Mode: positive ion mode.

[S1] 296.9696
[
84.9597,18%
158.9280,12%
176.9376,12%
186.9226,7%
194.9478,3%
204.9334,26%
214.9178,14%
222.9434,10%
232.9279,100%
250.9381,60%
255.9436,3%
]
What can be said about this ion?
Likely inorganic or metal-containing ion. Estimated probability 0.80. Eluted at 0.6 min.

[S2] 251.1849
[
55.0546,5% "C4H7+"
55.0824,5%
57.0704,20% "C4H9+"
60.0553,4%
62.0614,5%
80.9481,8%
84.9600,7%
89.0597,100% "C4H9O2+"
89.9957,5%
101.0958,7% "C6H13O+"
133.0855,24% "C6H13O3+"
145.1212,7% "C8H17O2+"
176.9377,6%
232.9276,12%
237.2165,6%
251.1849,7% "C12H27O5+ precursor"
]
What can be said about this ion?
[M+H]+ of C12H26O5, probably Tetraethyleneglycol monobutyl ether, CCCCOCCOCCOCCOCCO. Estimated probability 0.78. Eluted at 4.7 min.
Possible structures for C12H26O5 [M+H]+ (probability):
- Tetraethyleneglycol monobutyl ether, CCCCOCCOCCOCCOCCO, p=0.78
- something else, p=0.22

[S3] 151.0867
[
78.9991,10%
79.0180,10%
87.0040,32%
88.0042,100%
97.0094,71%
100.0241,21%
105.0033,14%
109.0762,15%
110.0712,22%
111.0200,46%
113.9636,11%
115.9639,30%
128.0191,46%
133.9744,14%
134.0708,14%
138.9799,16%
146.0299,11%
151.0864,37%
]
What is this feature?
Tentative composition C8H11N2O+. The call may need more than this one scan. Much of the strong signal is not assigned to this ion. Eluted at 6.3 min.

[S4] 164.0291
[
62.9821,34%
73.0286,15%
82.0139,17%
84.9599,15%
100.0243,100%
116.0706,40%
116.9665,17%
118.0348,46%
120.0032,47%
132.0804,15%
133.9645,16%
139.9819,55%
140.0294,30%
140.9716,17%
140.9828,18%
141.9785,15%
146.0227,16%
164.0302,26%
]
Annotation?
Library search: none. No formula scored well. Eluted at 0.3 min.

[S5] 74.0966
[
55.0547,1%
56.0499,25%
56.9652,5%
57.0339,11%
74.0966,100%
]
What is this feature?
Tentative composition C4H12N+. Eluted at 0.3 min.

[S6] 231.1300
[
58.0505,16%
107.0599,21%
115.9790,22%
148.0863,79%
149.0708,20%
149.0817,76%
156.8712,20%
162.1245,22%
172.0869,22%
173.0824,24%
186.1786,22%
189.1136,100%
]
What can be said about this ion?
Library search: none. No formula scored well. Eluted at 8.5 min.

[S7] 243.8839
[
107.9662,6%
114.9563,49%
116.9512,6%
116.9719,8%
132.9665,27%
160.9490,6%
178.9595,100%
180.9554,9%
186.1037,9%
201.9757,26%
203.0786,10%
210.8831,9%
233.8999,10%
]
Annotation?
Likely inorganic or metal-containing ion. Estimated probability 0.80. Eluted at 9.1 min.

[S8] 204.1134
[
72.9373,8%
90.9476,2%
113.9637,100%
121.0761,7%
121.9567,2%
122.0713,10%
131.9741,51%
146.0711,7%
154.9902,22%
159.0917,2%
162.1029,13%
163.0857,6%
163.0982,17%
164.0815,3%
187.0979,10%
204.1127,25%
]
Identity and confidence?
Tentative composition C11H14N3O+. The call may need more than this one scan. Much of the strong signal is not assigned to this ion. Eluted at 9.7 min.

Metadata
Source given for the study: food fermentation metagenome
Acquired on: Q Exactive
Preparation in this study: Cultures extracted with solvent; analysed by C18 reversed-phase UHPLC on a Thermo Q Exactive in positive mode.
Method: C18 RP-UHPLC positive, Q Exactive
Dataset: cheese cultures - Jan 2018
Tags: cheese, bacteria, fungi, untargeted
